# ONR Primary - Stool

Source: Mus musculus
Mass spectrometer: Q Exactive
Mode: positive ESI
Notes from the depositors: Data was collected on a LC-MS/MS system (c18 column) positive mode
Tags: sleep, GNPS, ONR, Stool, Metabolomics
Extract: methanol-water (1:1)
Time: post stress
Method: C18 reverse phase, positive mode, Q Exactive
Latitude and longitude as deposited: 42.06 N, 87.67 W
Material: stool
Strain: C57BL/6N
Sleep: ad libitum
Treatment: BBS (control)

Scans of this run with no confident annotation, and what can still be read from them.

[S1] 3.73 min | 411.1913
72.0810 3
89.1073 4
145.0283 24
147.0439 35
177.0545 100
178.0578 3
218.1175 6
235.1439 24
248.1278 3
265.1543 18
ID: [M+H]+ of C23H26N2O5, probably COc1cc(C=CC(=O)NCCCCNC(=O)C=Cc2ccc(O)cc2)ccc1O.
Peak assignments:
  145.0283 = C9H5O2+
  147.0439 = C9H7O2+ coumaroyl acylium
  177.0545 = C10H9O3+ feruloyl acylium
  218.1175 = C13H16NO2+ from *CCCCNC(=O)C=Cc1ccc(O)cc1
  235.1439 = C13H19N2O2+ from *NCCCCNC(=O)C=Cc1ccc(O)cc1
  265.1543 = C14H21N2O3+
Ranked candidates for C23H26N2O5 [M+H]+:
  COc1cc(C=CC(=O)NCCCCNC(=O)C=Cc2ccc(O)cc2)ccc1O 71%
  Coumaroyl feruloylputrescine, COc1cc(C=CC(=O)N(CCCCN)C(=O)C=Cc2ccc(O)cc2)ccc1O 4%
  none of these 25%

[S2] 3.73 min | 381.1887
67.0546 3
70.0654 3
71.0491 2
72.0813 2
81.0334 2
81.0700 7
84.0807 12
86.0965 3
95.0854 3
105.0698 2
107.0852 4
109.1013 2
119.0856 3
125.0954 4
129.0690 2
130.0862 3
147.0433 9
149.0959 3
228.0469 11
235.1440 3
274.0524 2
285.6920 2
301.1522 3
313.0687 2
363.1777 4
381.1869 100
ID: Neutral losses: H2O to 363.1777. Small ions: 149.0959 C10H13O+, 130.0862 C6H12NO2+, 119.0856 C9H11+, 109.1013 C8H13+, 107.0852 C8H11+, 105.0698 C8H9+, 95.0854 C7H11+, 86.0965 C5H12N+, 84.0807 C5H10N+, 81.0700 C6H9+, 81.0334 C5H5O+, 72.0813 C4H10N+, 71.0491 C4H7O+, 70.0654 C4H8N+, 67.0546 C5H7+. Possible markers: 86.0965 (leucine or isoleucine immonium), 84.0807 (lysine or pipecolate immonium), 70.0654 (proline immonium).

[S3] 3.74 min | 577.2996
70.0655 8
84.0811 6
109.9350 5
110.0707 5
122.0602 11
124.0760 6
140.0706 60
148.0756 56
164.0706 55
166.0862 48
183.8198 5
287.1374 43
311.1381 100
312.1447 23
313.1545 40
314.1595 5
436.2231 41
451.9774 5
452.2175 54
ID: Tentative composition C32H41N4O6+.
Peak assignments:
  70.0655 = C4H8N+
  84.0811 = C5H10N+
  110.0707 = C5H8N3+
  122.0602 = C7H8NO+
  124.0760 = C7H10NO+
  140.0706 = C7H10NO2+
  148.0756 = C9H10NO+
  164.0706 = C9H10NO2+
  166.0862 = C9H12NO2+
  287.1374 = C13H21NO6+•
  311.1381 = C18H19N2O3+
  312.1447 = C15H22NO6+
  313.1545 = C18H21N2O3+
  436.2231 = C25H30N3O4+
  452.2175 = C25H30N3O5+

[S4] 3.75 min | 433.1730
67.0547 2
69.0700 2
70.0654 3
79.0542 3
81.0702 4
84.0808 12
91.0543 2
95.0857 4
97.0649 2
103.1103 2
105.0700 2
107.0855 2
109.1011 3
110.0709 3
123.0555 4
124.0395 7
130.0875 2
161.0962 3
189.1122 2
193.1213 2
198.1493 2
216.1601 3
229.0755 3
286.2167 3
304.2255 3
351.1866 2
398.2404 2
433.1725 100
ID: [M+Na]+ of C23H26N2O5; best candidate, uncertain: COc1cc(C=CC(=O)NCCCCNC(=O)C=Cc2ccc(O)cc2)ccc1O. Class: Cinnamic acids and derivatives. This ion alone may not settle the call.
Peak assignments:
  67.0547 = C5H7+
  69.0700 = C5H9+
  70.0654 = C4H8N+
  79.0542 = C6H7+
  81.0702 = C6H9+
  84.0808 = C5H10N+
  91.0543 = C7H7+
  95.0857 = C7H11+
  97.0649 = C6H9O+
  105.0700 = C8H9+
  107.0855 = C8H11+
  109.1011 = C8H13+
  123.0555 = C6H7N2O+
  124.0395 = C6H6NO2+
  161.0962 = C11H13O+
  189.1122 = C9H17O4+
  193.1213 = C12H17O2+
  198.1493 = C11H20NO2+
  229.0755 = C16H9N2+
  433.1725 = precursor

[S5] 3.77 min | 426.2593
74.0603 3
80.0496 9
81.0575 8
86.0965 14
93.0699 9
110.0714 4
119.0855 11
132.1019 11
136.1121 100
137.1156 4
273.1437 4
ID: Tentative formulas, best first: C21H36N3O6+ (score 0.51, explains 96%). Top candidate: [M+H]+ of C21H35N3O6. Assuming C21H36N3O6+: main product ions: 136.1121 C9H14N+, 132.1019 C6H14NO2+, 119.0855 C9H11+, 93.0699 C7H9+, 86.0965 C5H12N+, 80.0496 C5H6N+.

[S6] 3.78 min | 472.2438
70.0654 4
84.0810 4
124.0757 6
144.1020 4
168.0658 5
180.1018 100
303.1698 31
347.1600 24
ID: Tentative composition C25H34N3O6+. This ion alone may not settle the call.
Peak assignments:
  70.0654 = C4H8N+
  84.0810 = C5H10N+
  124.0757 = C7H10NO+
  168.0658 = C8H10NO3+
  180.1018 = C10H14NO2+
  303.1698 = C17H23N2O3+
  347.1600 = C18H23N2O5+

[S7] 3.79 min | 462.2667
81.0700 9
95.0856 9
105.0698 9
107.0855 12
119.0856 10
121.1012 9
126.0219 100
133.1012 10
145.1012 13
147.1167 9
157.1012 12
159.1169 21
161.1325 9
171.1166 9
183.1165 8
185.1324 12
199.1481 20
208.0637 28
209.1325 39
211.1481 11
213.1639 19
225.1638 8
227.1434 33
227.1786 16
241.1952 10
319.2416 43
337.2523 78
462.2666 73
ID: Tentative composition C26H40NO4S+.
Peak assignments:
  81.0700 = C6H9+
  95.0856 = C7H11+
  105.0698 = C8H9+
  107.0855 = C8H11+
  119.0856 = C9H11+
  121.1012 = C9H13+
  126.0219 = C2H8NO3S+
  133.1012 = C10H13+
  145.1012 = C11H13+
  147.1167 = C11H15+
  157.1012 = C12H13+
  159.1169 = C12H15+
  161.1325 = C12H17+
  171.1166 = C13H15+
  183.1165 = C14H15+
  185.1324 = C14H17+
  199.1481 = C15H19+
  208.0637 = C7H14NO4S+
  209.1325 = C16H17+
  211.1481 = C16H19+
  213.1639 = C16H21+
  225.1638 = C17H21+
  227.1434 = C16H19O+
  227.1786 = C17H23+
  241.1952 = C18H25+
  319.2416 = C24H31+
  337.2523 = C24H33O+
  462.2666 = precursor

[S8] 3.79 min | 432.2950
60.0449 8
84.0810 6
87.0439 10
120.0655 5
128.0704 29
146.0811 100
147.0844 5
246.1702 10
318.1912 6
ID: Tentative composition C22H42NO7+. A better scan would help confirm this.
Peak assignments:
  60.0449 = C2H6NO+
  84.0810 = C5H10N+
  87.0439 = C4H7O2+
  120.0655 = C4H10NO3+
  128.0704 = C6H10NO2+
  146.0811 = C6H12NO3+
  246.1702 = C12H24NO4+
  318.1912 = C15H28NO6+

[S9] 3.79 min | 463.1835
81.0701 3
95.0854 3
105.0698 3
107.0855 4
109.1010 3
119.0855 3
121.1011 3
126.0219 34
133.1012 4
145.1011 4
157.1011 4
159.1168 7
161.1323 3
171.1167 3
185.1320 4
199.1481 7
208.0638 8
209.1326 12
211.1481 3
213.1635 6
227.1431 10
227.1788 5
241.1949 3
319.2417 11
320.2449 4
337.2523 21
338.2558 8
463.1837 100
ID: [M+Na]+ of C24H28N2O6, probably Diferuloyl putrescine, COc1cc(C=CC(=O)NCCCCNC(=O)C=Cc2ccc(O)c(OC)c2)ccc1O. Class: Cinnamic acids and derivatives. This ion alone may not settle the call.
Peak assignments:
  81.0701 = C6H9+
  95.0854 = C7H11+
  105.0698 = C8H9+
  107.0855 = C8H11+
  109.1010 = C8H13+
  119.0855 = C9H11+
  121.1011 = C9H13+
  133.1012 = C10H13+
  145.1011 = C11H13+
  157.1011 = C12H13+
  159.1168 = C12H15+
  161.1323 = C12H17+
  171.1167 = C13H15+
  185.1320 = C14H17+
  199.1481 = C15H19+
  208.0638 = C13H8N2O+•
  209.1326 = C16H17+
  211.1481 = C16H19+
  213.1635 = C16H21+
  227.1431 = C16H19O+
  227.1788 = C17H23+
  241.1949 = C18H25+
  463.1837 = precursor

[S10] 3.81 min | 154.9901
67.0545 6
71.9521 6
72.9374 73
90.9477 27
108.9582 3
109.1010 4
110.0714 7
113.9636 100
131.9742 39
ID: Likely inorganic or metal-containing ion.

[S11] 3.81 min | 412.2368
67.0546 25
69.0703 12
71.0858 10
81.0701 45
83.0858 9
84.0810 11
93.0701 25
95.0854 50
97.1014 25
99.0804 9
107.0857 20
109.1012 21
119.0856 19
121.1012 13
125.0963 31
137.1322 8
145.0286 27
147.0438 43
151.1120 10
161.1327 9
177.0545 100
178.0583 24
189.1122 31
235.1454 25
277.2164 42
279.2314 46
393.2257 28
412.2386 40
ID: Small ions: 161.1327 C12H17+, 151.1120 C10H15O+, 137.1322 C10H17+, 125.0963 C8H13O+, 121.1012 C9H13+, 119.0856 C9H11+, 109.1012 C8H13+, 107.0857 C8H11+, 99.0804 C6H11O+, 97.1014 C7H13+, 95.0854 C7H11+, 93.0701 C7H9+, 84.0810 C5H10N+, 83.0858 C6H11+, 81.0701 C6H9+, 71.0858 C5H11+, 69.0703 C5H9+, 67.0546 C5H7+.

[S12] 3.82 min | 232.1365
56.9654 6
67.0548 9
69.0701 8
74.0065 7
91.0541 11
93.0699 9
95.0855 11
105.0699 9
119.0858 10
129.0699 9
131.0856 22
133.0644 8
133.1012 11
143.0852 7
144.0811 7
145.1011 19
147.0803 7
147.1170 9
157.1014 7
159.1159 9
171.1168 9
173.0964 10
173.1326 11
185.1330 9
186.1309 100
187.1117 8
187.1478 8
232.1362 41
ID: Tentative composition C11H22NO2S+.
Peak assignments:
  67.0548 = C5H7+
  69.0701 = C5H9+
  74.0065 = C2H4NS+
  91.0541 = C7H7+
  93.0699 = C7H9+
  95.0855 = C7H11+
  105.0699 = C8H9+
  119.0858 = C9H11+
  131.0856 = C10H11+
  133.1012 = C10H13+ loss of CH9NO2S
  145.1011 = C11H13+ loss of H9NO2S
  147.1170 = C11H15+ loss of H7NO2S
  186.1309 = C10H20NS+ loss of CH2O2
  232.1362 = precursor
Ranked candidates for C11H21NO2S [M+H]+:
  2-heptyl-1,3-thiazolidine-4-carboxylic acid, CCCCCCCC1NC(C(=O)O)CS1 15%
  none of these 85%

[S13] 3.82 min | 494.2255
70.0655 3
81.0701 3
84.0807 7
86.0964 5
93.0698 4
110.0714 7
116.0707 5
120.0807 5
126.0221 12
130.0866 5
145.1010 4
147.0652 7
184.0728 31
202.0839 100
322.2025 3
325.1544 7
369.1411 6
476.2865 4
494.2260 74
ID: Small ions: 147.0652 C6H11O4+, 116.0707 C5H10NO2+, 110.0714 C5H8N3+, 86.0964 C5H12N+, 84.0807 C5H10N+.

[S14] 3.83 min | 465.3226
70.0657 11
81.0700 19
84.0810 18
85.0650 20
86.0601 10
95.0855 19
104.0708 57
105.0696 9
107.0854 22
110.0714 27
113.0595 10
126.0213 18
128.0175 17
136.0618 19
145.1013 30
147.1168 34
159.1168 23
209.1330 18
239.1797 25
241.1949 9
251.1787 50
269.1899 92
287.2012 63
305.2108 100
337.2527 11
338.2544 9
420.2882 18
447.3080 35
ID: Tentative formulas, best first: C28H41N4O2+ (score 0.60, explains 91%). Top candidate: [M+H]+ of C28H40N4O2. Assuming C28H41N4O2+: assigned ions: 337.2527 C24H33O+, 287.2012 C19H27O2+, 269.1899 C19H25O+, 251.1787 C19H23+, 241.1949 C18H25+, 239.1797 C18H23+, 209.1330 C16H17+, 159.1168 C12H15+, 147.1168 C11H15+, 145.1013 C11H13+, 113.0595 C6H9O2+, 110.0714 C5H8N3+, 107.0854 C8H11+, 105.0696 C8H9+, 104.0708 C4H10NO2+, 95.0855 C7H11+, 86.0601 C4H8NO+, 85.0650 C5H9O+, 84.0810 C5H10N+, 81.0700 C6H9+, 70.0657 C4H8N+.

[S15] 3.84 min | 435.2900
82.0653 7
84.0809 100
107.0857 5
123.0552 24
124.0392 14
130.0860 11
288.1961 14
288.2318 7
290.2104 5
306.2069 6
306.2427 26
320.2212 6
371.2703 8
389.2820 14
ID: Small ions: 130.0860 C6H12NO2+, 124.0392 C6H6NO2+, 123.0552 C6H7N2O+, 107.0857 C8H11+, 84.0809 C5H10N+, 82.0653 C5H8N+. Possible markers: 84.0809 (lysine or pipecolate immonium).

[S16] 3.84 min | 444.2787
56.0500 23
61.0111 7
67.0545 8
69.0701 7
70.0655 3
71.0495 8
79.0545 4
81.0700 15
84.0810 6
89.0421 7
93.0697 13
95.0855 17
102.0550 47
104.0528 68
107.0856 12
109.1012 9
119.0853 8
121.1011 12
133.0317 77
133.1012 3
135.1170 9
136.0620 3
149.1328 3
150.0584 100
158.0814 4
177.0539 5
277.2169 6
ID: Small ions: 135.1170 C10H15+, 121.1011 C9H13+, 119.0853 C9H11+, 109.1012 C8H13+, 107.0856 C8H11+, 102.0550 C4H8NO2+, 95.0855 C7H11+, 93.0697 C7H9+, 84.0810 C5H10N+, 81.0700 C6H9+, 71.0495 C4H7O+, 69.0701 C5H9+, 67.0545 C5H7+, 56.0500 C3H6N+. Tentative formulas, best first: C23H42NO5S+ (score 0.33, explains 100%).

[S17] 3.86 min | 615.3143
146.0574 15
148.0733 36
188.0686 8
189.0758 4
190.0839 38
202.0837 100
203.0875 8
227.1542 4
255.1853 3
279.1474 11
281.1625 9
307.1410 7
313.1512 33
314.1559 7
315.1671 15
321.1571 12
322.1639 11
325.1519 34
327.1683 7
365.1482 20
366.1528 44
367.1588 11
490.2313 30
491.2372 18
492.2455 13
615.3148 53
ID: [M+Na]+ of C33H44N4O6; best candidate, uncertain: Urobilinogen, CCC1=C(C)C(Cc2[nH]c(Cc3[nH]c(CC4NC(=O)C(C)=C4CC)c(C)c3CCC(=O)O)c(CCC(=O)O)c2C)NC1=O.
Peak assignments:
  146.0574 = C7H9NNaO+
  148.0733 = C7H11NNaO+
  188.0686 = C9H11NNaO2+
  190.0839 = C9H13NNaO2+
  202.0837 = C10H13NNaO2+
  227.1542 = C15H19N2+
  279.1474 = C16H20N2NaO+
  281.1625 = C16H22N2NaO+
  321.1571 = C18H22N2NaO2+
  322.1639 = C17H24NO5+
  327.1683 = C17H24N2NaO3+
  366.1528 = C16H22N4O6+•
  490.2313 = C26H33N3NaO5+
  491.2372 = C26H34N3NaO5+•
  492.2455 = C26H35N3NaO5+
  615.3148 = precursor
Ranked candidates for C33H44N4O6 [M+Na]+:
  Urobilinogen, CCC1=C(C)C(Cc2[nH]c(Cc3[nH]c(CC4NC(=O)C(C)=C4CC)c(C)c3CCC(=O)O)c(CCC(=O)O)c2C)NC1=O 64%
  CCC1=C(C)C(Cc2[nH]c(Cc3[nH]c(CC4NC(=O)C(CC)=C4C)c(C)c3CCC(=O)O)c(CCC(=O)O)c2C)NC1=O 4%
  none of these 32%

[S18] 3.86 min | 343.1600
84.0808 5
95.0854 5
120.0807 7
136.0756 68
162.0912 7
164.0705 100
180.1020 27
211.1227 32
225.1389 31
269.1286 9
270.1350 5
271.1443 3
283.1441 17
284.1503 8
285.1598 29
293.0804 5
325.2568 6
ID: Small ions: 136.0756 C8H10NO+, 120.0807 C8H10N+, 95.0854 C7H11+, 84.0808 C5H10N+. Possible markers: 136.0756 (tyrosine immonium).

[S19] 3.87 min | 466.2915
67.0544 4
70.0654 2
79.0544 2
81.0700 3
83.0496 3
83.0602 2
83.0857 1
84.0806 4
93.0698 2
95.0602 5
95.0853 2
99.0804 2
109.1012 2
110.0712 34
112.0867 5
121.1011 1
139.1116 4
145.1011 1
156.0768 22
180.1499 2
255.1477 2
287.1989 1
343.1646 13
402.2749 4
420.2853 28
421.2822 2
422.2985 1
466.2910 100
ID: Tentative composition C24H40N3O6+.
Peak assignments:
  67.0544 = C5H7+
  70.0654 = C4H8N+
  79.0544 = C6H7+
  81.0700 = C6H9+
  83.0496 = C5H7O+
  83.0602 = C4H7N2+
  84.0806 = C5H10N+
  93.0698 = C7H9+
  95.0602 = C5H7N2+
  95.0853 = C7H11+
  99.0804 = C6H11O+
  109.1012 = C8H13+
  110.0712 = C5H8N3+
  112.0867 = C5H10N3+
  139.1116 = C9H15O+
  145.1011 = C11H13+
  156.0768 = C6H10N3O2+
  180.1499 = C10H18N3+
  402.2749 = C23H36N3O3+ loss of CH2O2 + H2O
  420.2853 = C23H38N3O4+ loss of CH2O2
  466.2910 = precursor
